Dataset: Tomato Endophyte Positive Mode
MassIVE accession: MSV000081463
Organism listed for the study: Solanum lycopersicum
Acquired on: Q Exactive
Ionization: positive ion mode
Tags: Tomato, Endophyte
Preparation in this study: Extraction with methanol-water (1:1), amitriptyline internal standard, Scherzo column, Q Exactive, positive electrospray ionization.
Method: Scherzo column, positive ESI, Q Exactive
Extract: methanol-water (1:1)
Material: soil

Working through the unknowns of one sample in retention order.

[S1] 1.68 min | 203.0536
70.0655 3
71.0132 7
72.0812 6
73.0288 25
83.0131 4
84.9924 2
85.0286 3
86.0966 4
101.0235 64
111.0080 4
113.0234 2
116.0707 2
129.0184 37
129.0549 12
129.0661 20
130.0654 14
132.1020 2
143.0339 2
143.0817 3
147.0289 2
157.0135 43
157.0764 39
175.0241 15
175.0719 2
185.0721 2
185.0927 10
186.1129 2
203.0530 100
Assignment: Tentative composition C6H12NaO6+. This scan alone may not settle the call.
Assigned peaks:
203.0530 = C6H12NaO6+ precursor
129.0549 = C6H9O3+ (loss of H3NaO3)
129.0184 = C5H5O4+ (loss of CH7NaO2)
111.0080 = C5H3O3+ (loss of CH9NaO3)
101.0235 = C4H5O3+
85.0286 = C4H5O2+
83.0131 = C4H3O2+
73.0288 = C3H5O2+
71.0132 = C3H3O2+

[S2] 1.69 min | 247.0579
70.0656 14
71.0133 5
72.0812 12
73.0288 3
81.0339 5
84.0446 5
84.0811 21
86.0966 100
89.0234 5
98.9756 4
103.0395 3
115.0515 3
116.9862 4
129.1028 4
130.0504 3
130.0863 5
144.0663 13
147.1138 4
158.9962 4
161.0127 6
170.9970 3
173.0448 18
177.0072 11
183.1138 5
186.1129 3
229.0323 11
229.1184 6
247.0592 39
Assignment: Low-mass fragments fit 144.0663 C6H10NO3+, 86.0966 C5H12N+, 84.0811 C5H10N+, 84.0446 C4H6NO+, 72.0812 C4H10N+, 71.0133 C3H3O2+, 70.0656 C4H8N+.

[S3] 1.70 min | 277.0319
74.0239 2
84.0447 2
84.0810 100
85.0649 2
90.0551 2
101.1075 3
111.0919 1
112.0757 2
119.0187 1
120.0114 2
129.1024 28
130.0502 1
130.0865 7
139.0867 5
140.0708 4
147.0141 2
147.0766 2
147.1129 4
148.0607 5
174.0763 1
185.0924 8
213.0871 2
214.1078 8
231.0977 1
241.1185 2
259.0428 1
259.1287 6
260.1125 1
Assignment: Candidate ion formulas, none certain: C9H13N2O4S2+, score 0.10.
